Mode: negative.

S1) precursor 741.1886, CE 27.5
[119.0493 | 2 / 151.0029 | 2 / 199.0395 | 3 / 227.0342 | 3 / 243.0295 | 5 = C13H7O5- / 255.0294 | 2 / 271.0247 | 56 / 272.0285 | 4 / 299.0196 | 100 / 300.0256 | 14 / 301.0340 | 4 / 462.0803 | 26 = C21H18O12-• / 463.0842 | 4 / 579.1354 | 12 = C26H27O15- / 741.1883 | 57 = C32H37O20- (precursor)]
-> Ion C32H37O20-, likely [M-H]- of C32H38O20; structure open. Class: Flavonoids. (p = 0.99).
Candidates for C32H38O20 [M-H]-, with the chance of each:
- Calabricoside A, CC1OC(OC2C(Oc3c(-c4ccc(O)c(O)c4)oc4cc(OC5OC(CO)C(O)C(O)C5O)cc(O)c4c3=O)OCC(O)C2O)C(O)C(O)C1O: 21%
- CC1OC(Oc2c(-c3ccc(O)c(O)c3)oc3cc(OC4OC(CO)C(O)C(O)C4O)cc(O)c3c2=O)C(OC2OCC(O)C(O)C2O)C(O)C1O: 7%
- none of these: 72%

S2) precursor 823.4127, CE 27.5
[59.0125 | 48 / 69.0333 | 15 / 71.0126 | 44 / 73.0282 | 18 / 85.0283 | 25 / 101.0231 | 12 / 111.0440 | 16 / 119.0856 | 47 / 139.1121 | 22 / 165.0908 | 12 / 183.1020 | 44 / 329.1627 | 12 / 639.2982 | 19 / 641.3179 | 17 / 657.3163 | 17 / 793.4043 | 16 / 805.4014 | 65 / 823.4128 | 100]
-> Ion C42H63O16-, likely [M-H]- of C42H64O16; structure open.

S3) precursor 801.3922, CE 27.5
[59.0126 | 67 / 71.0126 | 51 / 89.0232 | 46 / 101.0233 | 37 / 113.0236 | 16 = C5H5O3- / 171.1021 | 46 = C9H15O3- / 179.0549 | 16 / 209.1184 | 17 = C12H17O3- / 211.1336 | 28 = C12H19O3- / 233.1545 | 51 = C15H21O2- / 249.1498 | 31 = C15H21O3- / 385.2385 | 23 = C24H33O4- / 397.1355 | 29 = C15H25O12- / 403.2491 | 45 = C24H35O5- / 421.2593 | 29 = C24H37O6- / 783.3815 | 100 = C39H59O16- (H2O lost) / 784.3843 | 22 / 801.3943 | 69 = C39H61O17- (precursor)]
-> Ion formula probably C39H61O17-. (p = 0.56).

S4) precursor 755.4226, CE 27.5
[59.0125 | 9 / 71.0127 | 6 / 89.0232 | 5 / 101.0232 | 6 / 165.1276 | 9 / 171.1022 | 5 = C9H15O3- / 183.1384 | 100 = C11H19O2- / 184.1415 | 5 / 197.1176 | 18 = C11H17O3- / 209.1178 | 13 = C12H17O3- / 211.1347 | 5 = C12H19O3- / 227.1286 | 12 = C12H19O4- / 235.0816 | 5 = C9H15O7- / 253.0925 | 10 = C9H17O8- / 291.1966 | 15 = C18H27O3- / 309.2071 | 26 = C18H29O4- / 463.2190 | 5 = C21H35O11- / 755.4226 | 71 = C39H63O14- (precursor)]
-> Ion formula probably C39H63O14-. (p = 0.66).

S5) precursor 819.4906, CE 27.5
[59.0125 | 10 / 61.9870 | 6 / 71.0126 | 12 / 80.9640 | 24 / 94.9798 | 7 / 101.0232 | 8 / 195.1382 | 8 / 197.1173 | 6 / 209.1178 | 14 = C12H17O3- / 245.1907 | 13 = C17H25O- / 253.0927 | 26 = C9H17O8- / 275.2019 | 7 = C18H27O2- / 289.1810 | 64 = C18H25O3- / 291.1967 | 30 = C18H27O3- / 293.2123 | 100 = C18H29O3- / 294.2158 | 6 / 307.1916 | 55 = C18H27O4- / 309.2073 | 15 = C18H29O4-]
-> Ion formula probably C45H71O13-. (p = 0.58).

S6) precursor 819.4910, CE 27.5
[59.0126 | 5 / 61.9871 | 16 / 71.0126 | 4 / 80.9640 | 3 / 89.0233 | 4 / 101.0234 | 4 / 109.0649 | 8 / 195.1384 | 8 = C12H19O2- / 209.1178 | 3 / 223.1334 | 4 / 245.1913 | 5 = C17H25O- / 253.0927 | 18 = C9H17O8- / 275.2008 | 6 / 289.1812 | 100 = C18H25O3- / 290.1849 | 9 / 293.2126 | 71 = C18H29O3- / 294.2161 | 7 / 307.1911 | 6 = C18H27O4-]
-> Ion formula probably C45H71O13-. (p = 0.58).

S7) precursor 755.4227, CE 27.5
[59.0126 | 13 / 71.0126 | 10 / 101.0233 | 7 / 111.0805 | 8 / 165.1273 | 12 / 171.1021 | 8 = C9H15O3- / 183.1384 | 100 = C11H19O2- / 197.1177 | 38 = C11H17O3- / 199.1330 | 7 / 209.1180 | 18 = C12H17O3- / 211.1346 | 9 = C12H19O3- / 225.1128 | 7 = C12H17O4- / 227.1286 | 14 = C12H19O4- / 253.0930 | 13 = C9H17O8- / 291.1965 | 13 = C18H27O3- / 309.2075 | 27 = C18H29O4- / 463.2162 | 6 / 755.4222 | 95 = C39H63O14- (precursor)]
-> Ion formula probably C39H63O14-. (p = 0.66).

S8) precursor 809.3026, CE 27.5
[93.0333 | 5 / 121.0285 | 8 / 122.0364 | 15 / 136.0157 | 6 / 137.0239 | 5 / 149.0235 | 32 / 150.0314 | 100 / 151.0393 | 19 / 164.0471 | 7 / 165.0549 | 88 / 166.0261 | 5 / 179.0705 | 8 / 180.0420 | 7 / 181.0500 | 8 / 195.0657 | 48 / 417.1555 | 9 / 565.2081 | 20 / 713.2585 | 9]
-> Fragments with one fitting formula: 150.0314 C6H4N3O2-, 122.0364 C5H4N3O-.

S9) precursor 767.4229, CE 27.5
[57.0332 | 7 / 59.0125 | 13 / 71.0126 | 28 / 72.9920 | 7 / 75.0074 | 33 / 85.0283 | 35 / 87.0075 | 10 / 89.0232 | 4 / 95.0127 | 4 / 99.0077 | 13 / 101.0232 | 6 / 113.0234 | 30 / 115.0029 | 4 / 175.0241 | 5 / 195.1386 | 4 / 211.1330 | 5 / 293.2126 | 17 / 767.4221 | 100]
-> Ion C40H63O14-, likely [M-H]- of C40H64O14; structure open.

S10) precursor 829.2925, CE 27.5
[71.0126 | 4 / 109.0283 | 10 / 117.0335 | 7 / 132.0207 | 7 / 134.0364 | 100 / 149.0598 | 9 / 153.0185 | 15 = C7H5O4- / 160.0158 | 24 / 160.0521 | 6 / 175.0393 | 31 = C10H7O3- / 175.0754 | 5 / 178.0266 | 6 / 193.0500 | 96 = C10H9O4- / 194.0536 | 4 / 329.1393 | 14 = C19H21O5- / 491.1192 | 10 = C23H23O12- / 635.2366 | 6 = C31H39O14- / 829.2916 | 10 = C41H49O18- (precursor)]
-> Ion C41H49O18-, likely [M-H]- of C41H50O18; structure open. (p = 0.93).

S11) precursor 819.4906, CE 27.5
[59.0125 | 5 / 61.9870 | 7 / 71.0126 | 5 / 89.0232 | 3 / 101.0233 | 4 / 109.0649 | 6 / 195.1384 | 9 = C12H19O2- / 223.1338 | 4 = C13H19O3- / 245.1911 | 4 / 253.0927 | 18 = C9H17O8- / 275.2007 | 5 / 289.1810 | 100 = C18H25O3- / 290.1849 | 7 / 291.1972 | 4 / 293.2124 | 80 = C18H29O3- / 294.2150 | 5 / 307.1919 | 5 = C18H27O4- / 525.2708 | 3]
-> Ion formula probably C45H71O13-. (p = 0.58).

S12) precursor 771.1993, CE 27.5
[145.0609 | 5 / 151.0026 | 9 / 178.9973 | 3 / 199.0396 | 3 / 227.0342 | 4 / 243.0299 | 5 = C13H7O5- / 255.0294 | 5 / 271.0248 | 57 / 272.0289 | 5 / 299.0197 | 100 / 300.0265 | 32 / 301.0352 | 43 = C15H9O7- / 302.0385 | 4 / 462.0809 | 14 = C21H18O12-• / 463.0872 | 9 = C21H19O12- / 609.1462 | 51 = C27H29O16- / 610.1480 | 5 / 771.1988 | 60 = C33H39O21- (precursor)]
-> Tentatively Quercetin 3-galactoside-7-neohesperidoside, CC1OC(OC2C(Oc3cc(O)c4c(=O)c(OC5OC(CO)C(O)C(O)C5O)c(-c5ccc(O)c(O)c5)oc4c3)OC(CO)C(O)C2O)C(O)C(O)C1O or a related isomer (C33H40O21, [M-H]-). Class: Flavonoids. (p = 0.53).
Candidates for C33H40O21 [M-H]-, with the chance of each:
- CC1OC(Oc2c(-c3ccc(O)c(O)c3)oc3cc(OC4OC(CO)C(O)C(O)C4O)cc(O)c3c2=O)C(OC2OC(CO)C(O)C(O)C2O)C(O)C1O: 20%
- CC1OC(OC2C(Oc3c(-c4ccc(O)c(O)c4)oc4cc(OC5OC(CO)C(O)C(O)C5O)cc(O)c4c3=O)OC(CO)C(O)C2O)C(O)C(O)C1O: 15%
- Quercetin 3-galactoside-7-neohesperidoside, CC1OC(OC2C(Oc3cc(O)c4c(=O)c(OC5OC(CO)C(O)C(O)C5O)c(-c5ccc(O)c(O)c5)oc4c3)OC(CO)C(O)C2O)C(O)C(O)C1O: 13%
- quercetin 3-rutinoside-7-galactoside, CC1OC(OCC2OC(Oc3c(-c4ccc(O)c(O)c4)oc4cc(OC5OC(CO)C(O)C(O)C5O)cc(O)c4c3=O)C(O)C(O)C2O)C(O)C(O)C1O: 12%
- none of these: 40%

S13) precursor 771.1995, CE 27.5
[145.0614 | 2 / 151.0026 | 3 / 199.0389 | 3 / 215.0327 | 2 / 227.0345 | 4 = C13H7O4- / 243.0298 | 4 = C13H7O5- / 255.0305 | 2 / 271.0248 | 65 / 272.0287 | 5 / 299.0197 | 100 / 300.0256 | 15 / 301.0349 | 5 = C15H9O7- / 306.0740 | 2 / 462.0812 | 25 = C21H18O12-• / 463.0900 | 3 / 609.1476 | 11 = C27H29O16- / 771.1987 | 45 = C33H39O21- (precursor)]
-> Tentatively Quercetin 3-galactoside-7-neohesperidoside, CC1OC(OC2C(Oc3cc(O)c4c(=O)c(OC5OC(CO)C(O)C(O)C5O)c(-c5ccc(O)c(O)c5)oc4c3)OC(CO)C(O)C2O)C(O)C(O)C1O or a related isomer (C33H40O21, [M-H]-). Class: Flavonoids. (p = 0.53).
Candidates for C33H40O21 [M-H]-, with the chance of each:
- CC1OC(Oc2c(-c3ccc(O)c(O)c3)oc3cc(OC4OC(CO)C(O)C(O)C4O)cc(O)c3c2=O)C(OC2OC(CO)C(O)C(O)C2O)C(O)C1O: 20%
- CC1OC(OC2C(Oc3c(-c4ccc(O)c(O)c4)oc4cc(OC5OC(CO)C(O)C(O)C5O)cc(O)c4c3=O)OC(CO)C(O)C2O)C(O)C(O)C1O: 15%
- Quercetin 3-galactoside-7-neohesperidoside, CC1OC(OC2C(Oc3cc(O)c4c(=O)c(OC5OC(CO)C(O)C(O)C5O)c(-c5ccc(O)c(O)c5)oc4c3)OC(CO)C(O)C2O)C(O)C(O)C1O: 13%
- quercetin 3-rutinoside-7-galactoside, CC1OC(OCC2OC(Oc3c(-c4ccc(O)c(O)c4)oc4cc(OC5OC(CO)C(O)C(O)C5O)cc(O)c4c3=O)C(O)C(O)C2O)C(O)C(O)C1O: 12%
- none of these: 40%

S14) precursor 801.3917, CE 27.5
[59.0126 | 42 / 71.0126 | 43 / 85.0284 | 11 / 89.0232 | 24 / 97.0283 | 8 / 101.0233 | 21 / 113.0234 | 11 / 125.0963 | 16 = C8H13O- / 209.1180 | 22 = C12H17O3- / 211.1335 | 32 = C12H19O3- / 223.1336 | 13 = C13H19O3- / 233.1544 | 61 = C15H21O2- / 385.2380 | 18 = C24H33O4- / 397.1366 | 12 = C15H25O12- / 403.2489 | 24 = C24H35O5- / 783.3810 | 100 = C39H59O16- (H2O lost) / 784.3814 | 18 / 801.3911 | 13 = C39H61O17- (precursor)]
-> Ion formula probably C39H61O17-. (p = 0.56).

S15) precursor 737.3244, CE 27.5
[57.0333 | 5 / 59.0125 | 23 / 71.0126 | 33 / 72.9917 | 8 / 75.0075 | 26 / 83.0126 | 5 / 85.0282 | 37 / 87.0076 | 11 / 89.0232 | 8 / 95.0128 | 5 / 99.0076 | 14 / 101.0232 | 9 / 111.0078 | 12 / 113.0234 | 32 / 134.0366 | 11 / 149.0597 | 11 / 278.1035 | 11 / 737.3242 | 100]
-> Ranked ion formulas (unconfirmed): C34H49N4O14- (score 0.20, explains 88%).

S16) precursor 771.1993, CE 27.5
[65.0019 | 4 / 107.0128 | 9 / 121.0285 | 7 / 151.0027 | 37 / 178.9979 | 20 / 227.0352 | 4 / 243.0301 | 10 = C13H7O5- / 255.0296 | 22 / 271.0247 | 49 / 272.0297 | 5 / 299.0199 | 20 / 300.0273 | 89 = C15H8O7-• / 301.0350 | 100 = C15H9O7- / 302.0384 | 7 / 463.0882 | 41 = C21H19O12- / 609.1463 | 84 = C27H29O16- / 610.1506 | 12 / 771.1984 | 33 = C33H39O21- (precursor)]
-> Tentatively CC1OC(OCC2OC(Oc3c(-c4ccc(O)c(O)c4)oc4cc(O)cc(O)c4c3=O)C(O)C(O)C2OC2OC(CO)C(O)C(O)C2O)C(O)C(O)C1O or a related isomer (C33H40O21, [M-H]-). Class: Flavonoids. (p = 0.52).

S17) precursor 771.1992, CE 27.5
[116.9277 | 19 / 139.0029 | 18 / 151.0029 | 39 / 178.9981 | 38 / 243.0292 | 17 = C13H7O5- / 255.0298 | 52 / 259.0248 | 16 = C13H7O6- / 271.0247 | 94 / 272.0309 | 22 / 283.0245 | 28 / 284.0313 | 16 / 287.0192 | 22 / 299.0193 | 100 / 300.0270 | 51 = C15H8O7-• / 301.0354 | 35 = C15H9O7- / 316.0219 | 52 = C15H8O8-• / 317.0291 | 19 / 771.1971 | 84 = C33H39O21- (precursor)]
-> Tentatively Myricetin 3-(2G-rhamnosylrutinoside), CC1OC(OCC2OC(Oc3c(-c4cc(O)c(O)c(O)c4)oc4cc(O)cc(O)c4c3=O)C(OC3OC(C)C(O)C(O)C3O)C(O)C2O)C(O)C(O)C1O or a related isomer (C33H40O21, [M-H]-). Class: Flavonoids. (p = 0.51).

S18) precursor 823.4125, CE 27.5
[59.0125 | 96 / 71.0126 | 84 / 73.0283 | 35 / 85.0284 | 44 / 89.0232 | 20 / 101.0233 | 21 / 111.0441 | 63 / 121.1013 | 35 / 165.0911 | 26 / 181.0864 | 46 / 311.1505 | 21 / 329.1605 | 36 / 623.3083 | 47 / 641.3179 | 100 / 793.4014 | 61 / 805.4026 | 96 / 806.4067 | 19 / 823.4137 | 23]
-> Ion C42H63O16-, likely [M-H]- of C42H64O16; structure open.

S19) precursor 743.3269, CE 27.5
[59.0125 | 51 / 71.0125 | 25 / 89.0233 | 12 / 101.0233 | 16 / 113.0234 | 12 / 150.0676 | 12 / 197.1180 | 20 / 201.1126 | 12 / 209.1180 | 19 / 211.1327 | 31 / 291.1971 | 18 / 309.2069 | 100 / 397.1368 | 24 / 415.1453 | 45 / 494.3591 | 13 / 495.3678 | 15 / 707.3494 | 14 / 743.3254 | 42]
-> Losses from the precursor: HCl to 707.3494.

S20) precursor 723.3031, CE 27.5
[151.0029 | 10 / 178.9978 | 5 / 209.1179 | 50 = C12H17O3- / 211.1340 | 5 = C12H19O3- / 226.0269 | 6 / 227.0351 | 5 = C13H7O4- / 227.1284 | 9 = C12H19O4- / 243.0299 | 21 = C13H7O5- / 253.0931 | 5 = C9H17O8- / 254.0214 | 5 / 255.0297 | 27 / 271.0250 | 93 / 272.0287 | 9 / 277.2174 | 52 = C18H29O2- / 300.0277 | 100 = C15H8O7-• / 301.0347 | 33 = C15H9O7- / 463.0881 | 5 = C21H19O12- / 723.3029 | 73 = C39H47O13- (precursor)]
-> Likely CCC=CCC=CCC=CCCCCCCCC(=O)OCC1OC(Oc2c(-c3ccc(O)c(O)c3)oc3cc(O)cc(O)c3c2=O)C(O)C(O)C1O or a close isomer (C39H48O13, [M-H]-). (p = 0.72).
Candidates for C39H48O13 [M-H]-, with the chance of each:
- CCC=CCC=CCC=CCCCCCCCC(=O)OCC1OC(Oc2c(-c3ccc(O)c(O)c3)oc3cc(O)cc(O)c3c2=O)C(O)C(O)C1O: 72%
- none of these: 28%

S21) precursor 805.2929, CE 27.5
[59.0125 | 6 / 71.0126 | 6 / 137.0235 | 16 / 151.0028 | 6 / 165.0185 | 90 = C8H5O4- / 166.0264 | 16 = C8H6O4-• / 179.0343 | 15 = C9H7O4- / 180.0421 | 53 = C9H8O4-• / 181.0499 | 17 = C9H9O4- / 195.0657 | 77 = C10H11O4- / 196.0691 | 4 / 210.0529 | 14 = C10H10O5-• / 225.0766 | 100 = C11H13O5- / 226.0796 | 5 / 387.1491 | 5 / 417.1556 | 22 = C22H25O8- / 595.2181 | 6 = C32H35O11- / 643.2355 | 10]
-> Tentatively COc1cc(C(O)C(CO)Oc2c(OC)cc(C3OCC4C(c5cc(OC)c(OC6OC(CO)C(O)C(O)C6O)c(OC)c5)OCC34)cc2OC)cc(OC)c1O or a related isomer (C39H50O18, [M-H]-). Class: Lignan glycosides. (p = 0.52).

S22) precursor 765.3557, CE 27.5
[59.0126 | 61 / 71.0126 | 59 / 72.9919 | 13 / 87.0076 | 13 / 89.0232 | 41 / 101.0234 | 26 / 113.0231 | 17 / 125.0234 | 15 / 165.1279 | 17 = C11H17O- / 209.1179 | 58 = C12H17O3- / 227.1285 | 25 = C12H19O4- / 263.2013 | 15 = C17H27O2- / 289.1814 | 20 = C18H25O3- / 307.1916 | 100 = C18H27O4- / 397.1344 | 61 = C15H25O12- / 415.1461 | 33 = C15H27O13- / 607.2613 | 42 = C27H43O15- / 705.3315 | 13]
-> Ion formula probably C35H57O18-. (p = 0.63).

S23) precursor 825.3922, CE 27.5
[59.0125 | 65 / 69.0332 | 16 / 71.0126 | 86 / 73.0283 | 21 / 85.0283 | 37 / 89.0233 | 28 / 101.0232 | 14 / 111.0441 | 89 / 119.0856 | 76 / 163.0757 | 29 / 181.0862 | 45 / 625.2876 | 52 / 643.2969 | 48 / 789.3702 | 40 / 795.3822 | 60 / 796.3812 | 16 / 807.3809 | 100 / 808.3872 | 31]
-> Ion C41H61O17-, likely [M-H]- of C41H62O17; structure open.

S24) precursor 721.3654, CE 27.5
[59.0125 | 16 / 71.0125 | 16 / 83.0490 | 8 / 99.0077 | 18 / 101.0232 | 9 / 125.0963 | 9 / 163.1120 | 13 = C11H15O- / 181.1227 | 18 = C11H17O2- / 199.1335 | 24 = C11H19O3- / 207.1022 | 37 = C12H15O3- / 209.1178 | 76 = C12H17O3- / 225.1129 | 69 = C12H17O4- / 227.1288 | 13 = C12H19O4- / 243.1236 | 18 = C12H19O5- / 461.2035 | 8 = C21H33O11- / 689.3392 | 100 = C33H53O15- (CH4O lost) / 690.3423 | 19 / 721.3658 | 34 = C34H57O16- (precursor)]
-> Ion C34H57O16-, likely [M-H]- of C34H58O16; structure open. (p = 0.80).

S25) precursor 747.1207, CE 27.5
[59.0125 | 2 / 133.0285 | 3 / 151.0026 | 2 / 171.0443 | 3 / 175.0391 | 2 / 199.0397 | 7 = C12H7O3- / 215.0349 | 2 / 227.0345 | 4 = C13H7O4- / 243.0293 | 4 = C13H7O5- / 255.0298 | 5 / 271.0248 | 46 / 272.0280 | 3 / 283.0249 | 6 / 299.0197 | 100 / 300.0243 | 9 / 301.0337 | 2]
-> Ion formula probably C36H27O18-. (p = 0.61).

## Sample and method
Source given for the study: Albizia julibrissin
Instrument: Q Exactive
Project: Reference metabolome of Albizia julibrissin, several tissues, redundant spectra removed
